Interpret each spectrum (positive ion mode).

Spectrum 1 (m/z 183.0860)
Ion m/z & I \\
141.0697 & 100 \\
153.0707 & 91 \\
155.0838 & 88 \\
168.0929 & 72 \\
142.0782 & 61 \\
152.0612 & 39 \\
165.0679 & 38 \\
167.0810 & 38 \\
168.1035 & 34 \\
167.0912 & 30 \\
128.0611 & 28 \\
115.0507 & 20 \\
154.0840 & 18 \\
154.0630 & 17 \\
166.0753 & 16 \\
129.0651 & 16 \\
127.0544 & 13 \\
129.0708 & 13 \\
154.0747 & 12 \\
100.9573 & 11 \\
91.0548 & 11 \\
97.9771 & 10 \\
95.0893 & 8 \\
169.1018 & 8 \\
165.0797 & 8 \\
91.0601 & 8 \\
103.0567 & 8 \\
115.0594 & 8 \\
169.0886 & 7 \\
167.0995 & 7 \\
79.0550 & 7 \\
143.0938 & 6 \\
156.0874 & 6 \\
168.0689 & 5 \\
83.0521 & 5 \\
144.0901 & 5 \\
Tentative composition C6H15O6+. Much of the strong signal is not assigned to this ion. Retention time: 6.2 min.

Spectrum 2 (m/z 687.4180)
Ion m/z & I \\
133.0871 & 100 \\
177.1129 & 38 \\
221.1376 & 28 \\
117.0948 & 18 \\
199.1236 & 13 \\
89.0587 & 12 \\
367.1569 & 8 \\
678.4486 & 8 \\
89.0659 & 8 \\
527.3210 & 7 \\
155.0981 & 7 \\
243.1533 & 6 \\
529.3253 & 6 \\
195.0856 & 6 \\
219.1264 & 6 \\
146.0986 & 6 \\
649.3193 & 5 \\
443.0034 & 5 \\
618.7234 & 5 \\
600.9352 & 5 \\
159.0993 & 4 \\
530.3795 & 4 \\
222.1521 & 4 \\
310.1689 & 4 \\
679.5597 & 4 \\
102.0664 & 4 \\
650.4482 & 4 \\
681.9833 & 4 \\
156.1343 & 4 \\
[M+H-2H2O]+ of C32H66O17; a weak lead is HO-PEG16-OH, OCCOCCOCCOCCOCCOCCOCCOCCOCCOCCOCCOCCOCCOCCOCCOCCO or something close to it. Retention time: 6.1 min.
Structure candidates for C32H66O17 [M+H-2H2O]+, most likely first: HO-PEG16-OH, OCCOCCOCCOCCOCCOCCOCCOCCOCCOCCOCCOCCOCCOCCOCCOCCO, p=0.20 | none of these, p=0.80
Peak formulas, by exact mass: 89.0587 C4H9O2+ | 133.0871 C6H13O3+ | 177.1129 C8H17O4+ | 195.0856 C7H15O6+ | 221.1376 C10H21O5+ | 529.3253 C24H49O12+ (C8H14O3 lost)

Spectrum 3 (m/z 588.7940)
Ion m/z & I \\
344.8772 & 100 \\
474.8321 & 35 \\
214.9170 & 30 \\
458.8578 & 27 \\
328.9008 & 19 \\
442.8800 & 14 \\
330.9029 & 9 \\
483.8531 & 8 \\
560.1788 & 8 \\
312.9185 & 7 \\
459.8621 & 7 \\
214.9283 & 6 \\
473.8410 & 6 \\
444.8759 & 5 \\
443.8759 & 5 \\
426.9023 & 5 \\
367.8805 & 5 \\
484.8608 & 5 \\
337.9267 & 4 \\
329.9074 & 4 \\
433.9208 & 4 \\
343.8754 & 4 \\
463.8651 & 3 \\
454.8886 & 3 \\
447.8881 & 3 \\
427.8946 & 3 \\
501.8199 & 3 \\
Reads as inorganic or metal-containing ion. Retention time: 0.4 min.

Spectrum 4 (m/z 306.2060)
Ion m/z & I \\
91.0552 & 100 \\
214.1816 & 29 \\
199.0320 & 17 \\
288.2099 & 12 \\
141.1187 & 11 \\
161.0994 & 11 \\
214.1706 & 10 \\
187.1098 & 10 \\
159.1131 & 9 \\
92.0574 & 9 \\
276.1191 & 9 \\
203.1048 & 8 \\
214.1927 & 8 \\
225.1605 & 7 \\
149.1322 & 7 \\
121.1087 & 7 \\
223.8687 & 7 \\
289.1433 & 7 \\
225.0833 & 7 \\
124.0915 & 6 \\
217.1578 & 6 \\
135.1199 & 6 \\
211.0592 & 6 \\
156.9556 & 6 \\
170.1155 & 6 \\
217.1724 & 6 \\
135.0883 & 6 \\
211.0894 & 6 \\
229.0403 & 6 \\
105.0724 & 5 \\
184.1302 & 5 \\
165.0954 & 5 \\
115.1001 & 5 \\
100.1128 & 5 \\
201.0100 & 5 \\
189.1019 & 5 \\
Tentative composition C18H28NO3+. Another ion of the same compound would help confirm this. Retention time: 5.1 min.
Peak formulas, by exact mass: 91.0552 C7H7+ | 100.1128 C6H14N+ | 149.1322 C11H17+ (C7H11NO3 lost) | 203.1048 C13H15O2+ (C5H13NO lost) | 214.1816 C12H24NO2+ (C6H4O lost) | 217.1578 C15H21O+ (C3H7NO2 lost)

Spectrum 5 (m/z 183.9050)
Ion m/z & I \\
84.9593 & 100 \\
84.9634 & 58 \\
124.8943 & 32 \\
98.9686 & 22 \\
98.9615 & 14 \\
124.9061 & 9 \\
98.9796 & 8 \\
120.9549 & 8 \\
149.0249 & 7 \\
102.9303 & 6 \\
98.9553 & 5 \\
Reads as inorganic or metal-containing ion. A better scan would help confirm this. Retention time: 0.2 min.

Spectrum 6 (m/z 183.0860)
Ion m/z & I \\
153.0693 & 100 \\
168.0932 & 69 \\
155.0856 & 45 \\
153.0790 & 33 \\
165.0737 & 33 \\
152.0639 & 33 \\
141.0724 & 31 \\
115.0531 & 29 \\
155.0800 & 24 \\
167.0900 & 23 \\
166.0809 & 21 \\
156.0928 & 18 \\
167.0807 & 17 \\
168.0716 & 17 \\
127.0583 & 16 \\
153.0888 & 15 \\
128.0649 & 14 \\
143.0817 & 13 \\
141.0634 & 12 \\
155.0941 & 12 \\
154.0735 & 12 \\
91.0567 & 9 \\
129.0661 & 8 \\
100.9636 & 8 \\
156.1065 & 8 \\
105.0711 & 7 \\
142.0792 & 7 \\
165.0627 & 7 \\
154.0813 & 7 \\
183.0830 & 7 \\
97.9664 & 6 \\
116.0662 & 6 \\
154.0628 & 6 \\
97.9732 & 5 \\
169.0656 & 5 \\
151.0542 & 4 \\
Tentative composition C6H15O6+. Much of the strong signal is not assigned to this ion. Retention time: 6.2 min.

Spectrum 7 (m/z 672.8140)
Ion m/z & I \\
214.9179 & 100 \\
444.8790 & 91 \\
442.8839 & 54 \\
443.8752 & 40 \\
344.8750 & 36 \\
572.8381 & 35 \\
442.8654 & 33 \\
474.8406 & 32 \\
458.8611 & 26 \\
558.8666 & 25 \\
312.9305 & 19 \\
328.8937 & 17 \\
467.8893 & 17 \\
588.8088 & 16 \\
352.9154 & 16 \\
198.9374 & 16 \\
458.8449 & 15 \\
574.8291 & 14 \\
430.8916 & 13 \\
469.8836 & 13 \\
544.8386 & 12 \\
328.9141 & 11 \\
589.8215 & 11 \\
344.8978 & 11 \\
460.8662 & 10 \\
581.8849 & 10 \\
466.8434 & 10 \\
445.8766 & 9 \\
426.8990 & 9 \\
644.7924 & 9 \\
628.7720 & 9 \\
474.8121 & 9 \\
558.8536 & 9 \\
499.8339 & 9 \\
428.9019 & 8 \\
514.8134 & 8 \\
Reads as inorganic or metal-containing ion. Retention time: 0.4 min.

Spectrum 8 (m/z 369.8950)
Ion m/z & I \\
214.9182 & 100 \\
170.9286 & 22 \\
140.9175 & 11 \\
Reads as inorganic or metal-containing ion. Retention time: 0.4 min.

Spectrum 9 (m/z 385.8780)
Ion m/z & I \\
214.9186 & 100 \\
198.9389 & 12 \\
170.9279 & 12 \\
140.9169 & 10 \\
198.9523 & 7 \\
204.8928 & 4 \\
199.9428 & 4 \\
Reads as inorganic or metal-containing ion. Retention time: 0.4 min.

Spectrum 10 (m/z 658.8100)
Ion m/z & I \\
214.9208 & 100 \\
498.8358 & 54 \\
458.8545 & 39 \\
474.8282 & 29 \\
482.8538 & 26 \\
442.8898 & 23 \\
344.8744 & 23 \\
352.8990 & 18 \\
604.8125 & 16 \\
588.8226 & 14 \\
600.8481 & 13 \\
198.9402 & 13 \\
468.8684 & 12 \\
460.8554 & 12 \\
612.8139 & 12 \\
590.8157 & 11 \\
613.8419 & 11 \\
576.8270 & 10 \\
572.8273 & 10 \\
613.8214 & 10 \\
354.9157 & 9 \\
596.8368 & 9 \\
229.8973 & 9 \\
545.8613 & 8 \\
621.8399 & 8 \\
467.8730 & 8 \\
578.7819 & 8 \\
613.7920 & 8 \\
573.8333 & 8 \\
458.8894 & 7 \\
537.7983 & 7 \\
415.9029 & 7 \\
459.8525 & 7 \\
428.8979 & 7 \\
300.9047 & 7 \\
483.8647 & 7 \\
Reads as inorganic or metal-containing ion. Retention time: 0.4 min.

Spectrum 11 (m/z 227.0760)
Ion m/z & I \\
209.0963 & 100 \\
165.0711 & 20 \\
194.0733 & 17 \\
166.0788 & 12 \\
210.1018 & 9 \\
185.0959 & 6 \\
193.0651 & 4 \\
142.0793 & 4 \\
Likely calcium adduct ion: CaC13H15O+. Retention time: 6.4 min.

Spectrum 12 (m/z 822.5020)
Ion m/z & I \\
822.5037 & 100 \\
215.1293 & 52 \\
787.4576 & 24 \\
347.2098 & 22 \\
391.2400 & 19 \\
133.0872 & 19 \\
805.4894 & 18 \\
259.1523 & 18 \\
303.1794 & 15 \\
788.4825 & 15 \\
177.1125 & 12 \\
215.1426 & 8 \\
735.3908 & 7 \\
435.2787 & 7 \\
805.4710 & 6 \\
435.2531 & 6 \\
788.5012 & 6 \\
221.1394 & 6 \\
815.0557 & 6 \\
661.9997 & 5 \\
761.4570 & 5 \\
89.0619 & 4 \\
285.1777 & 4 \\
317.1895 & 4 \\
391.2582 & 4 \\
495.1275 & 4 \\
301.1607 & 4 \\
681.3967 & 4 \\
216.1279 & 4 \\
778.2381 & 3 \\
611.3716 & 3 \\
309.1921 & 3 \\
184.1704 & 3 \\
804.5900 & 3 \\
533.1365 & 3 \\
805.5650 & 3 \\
Ion formula C37H76NO18+; adduct and structure open. A better scan would help confirm this. Retention time: 6.4 min.
Peak formulas, by exact mass: 133.0872 C6H13O3+ | 177.1125 C8H17O4+ | 184.1704 C11H22NO+ | 215.1293 C11H19O4+ | 215.1426 C15H19O+ | 221.1394 C10H21O5+ | 259.1523 C13H23O5+ | 301.1607 C22H21O+ | 303.1794 C15H27O6+ | 309.1921 C14H29O7+ | 317.1895 C23H25O+ | 391.2400 C30H31+ | 435.2531 C28H35O4+ | 681.3967 C29H61O17+ (C8H15NO lost) | 761.4570 C35H69O17+ (C2H7NO lost) | 822.5037 C37H76NO18+ precursor

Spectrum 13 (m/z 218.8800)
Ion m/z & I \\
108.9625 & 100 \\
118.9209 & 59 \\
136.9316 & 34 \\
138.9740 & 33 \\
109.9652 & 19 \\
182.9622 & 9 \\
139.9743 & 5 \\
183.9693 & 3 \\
Reads as inorganic or metal-containing ion. Retention time: 0.4 min.

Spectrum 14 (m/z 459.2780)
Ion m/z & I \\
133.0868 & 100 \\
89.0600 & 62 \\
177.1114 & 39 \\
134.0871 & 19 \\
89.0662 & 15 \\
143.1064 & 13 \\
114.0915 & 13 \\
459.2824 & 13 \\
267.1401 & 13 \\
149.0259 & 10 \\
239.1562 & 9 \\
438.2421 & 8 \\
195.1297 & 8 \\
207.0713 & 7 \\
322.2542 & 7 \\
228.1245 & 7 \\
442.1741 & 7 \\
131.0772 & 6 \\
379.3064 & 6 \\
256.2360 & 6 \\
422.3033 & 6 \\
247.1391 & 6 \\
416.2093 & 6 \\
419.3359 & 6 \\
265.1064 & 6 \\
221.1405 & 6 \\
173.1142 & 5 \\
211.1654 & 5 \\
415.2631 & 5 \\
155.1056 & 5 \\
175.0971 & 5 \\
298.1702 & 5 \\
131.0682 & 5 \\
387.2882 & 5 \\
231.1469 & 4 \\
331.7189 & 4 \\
Likely decaethylene glycol, OCCOCCOCCOCCOCCOCCOCCOCCOCCOCCO (C20H42O11, [M+H]+). Class: Organooxygen compounds. Retention time: 5.9 min.
Structure candidates for C20H42O11 [M+H]+, most likely first: decaethylene glycol, OCCOCCOCCOCCOCCOCCOCCOCCOCCOCCO, p=0.83 | none of these, p=0.17
Peak formulas, by exact mass: 89.0600 C4H9O2+ | 133.0868 C6H13O3+ | 143.1064 C8H15O2+ | 155.1056 C9H15O2+ | 175.0971 C8H15O4+ | 177.1114 C8H17O4+ | 221.1405 C10H21O5+ | 459.2824 C20H43O11+ precursor

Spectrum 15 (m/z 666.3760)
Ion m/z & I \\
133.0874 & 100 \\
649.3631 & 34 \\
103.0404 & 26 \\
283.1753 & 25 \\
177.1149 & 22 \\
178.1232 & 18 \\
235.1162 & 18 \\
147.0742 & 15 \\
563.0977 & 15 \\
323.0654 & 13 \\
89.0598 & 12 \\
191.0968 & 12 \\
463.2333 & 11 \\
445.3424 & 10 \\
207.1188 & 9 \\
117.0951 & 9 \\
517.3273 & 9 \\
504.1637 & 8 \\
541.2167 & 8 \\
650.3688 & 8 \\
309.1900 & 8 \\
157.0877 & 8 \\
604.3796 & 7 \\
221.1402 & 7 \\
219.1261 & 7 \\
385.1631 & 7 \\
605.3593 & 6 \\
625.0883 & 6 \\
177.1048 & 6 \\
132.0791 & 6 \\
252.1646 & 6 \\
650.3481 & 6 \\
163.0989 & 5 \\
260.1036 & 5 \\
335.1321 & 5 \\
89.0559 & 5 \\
Tentative composition C31H56NO14+. The call may need more than this one scan. Retention time: 4.7 min.
Peak formulas, by exact mass: 89.0598 C4H9O2+ | 103.0404 C4H7O3+ | 133.0874 C6H13O3+ | 178.1232 C11H16NO+ | 207.1188 C16H15+ | 221.1402 C10H21O5+ | 235.1162 C10H19O6+ | 283.1753 C12H27O7+ | 309.1900 C14H29O7+ | 335.1321 C14H23O9+

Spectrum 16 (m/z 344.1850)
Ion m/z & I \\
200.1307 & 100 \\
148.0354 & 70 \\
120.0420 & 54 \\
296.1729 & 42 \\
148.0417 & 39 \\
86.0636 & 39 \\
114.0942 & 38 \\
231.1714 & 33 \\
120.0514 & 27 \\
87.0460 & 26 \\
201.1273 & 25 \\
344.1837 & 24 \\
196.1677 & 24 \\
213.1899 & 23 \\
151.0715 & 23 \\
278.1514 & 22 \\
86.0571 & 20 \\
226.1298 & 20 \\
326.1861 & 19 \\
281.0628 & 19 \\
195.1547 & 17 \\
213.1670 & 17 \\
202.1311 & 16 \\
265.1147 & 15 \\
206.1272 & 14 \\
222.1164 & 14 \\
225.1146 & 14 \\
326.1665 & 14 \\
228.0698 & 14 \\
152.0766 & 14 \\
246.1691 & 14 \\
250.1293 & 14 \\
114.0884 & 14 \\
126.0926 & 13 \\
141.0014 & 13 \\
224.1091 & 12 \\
Tentative composition C20H26NO4+. A better scan would help confirm this. Much of the strong signal is not assigned to this ion. Retention time: 3.0 min.

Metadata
Source given for the study: cover crops
Preparation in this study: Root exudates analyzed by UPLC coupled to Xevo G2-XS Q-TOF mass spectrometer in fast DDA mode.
Study design: Root exudates of about 19 cover crop species were profiled by untapped LC-MS/MS in data-dependent acquisition mode. Each species has about three replicates, alongside pooled QC and blank samples. The design supports comparing exudate profiles between species.
Run details: material: root exudate
Project: CoverCrop RootExudates LCMS/MS DDA
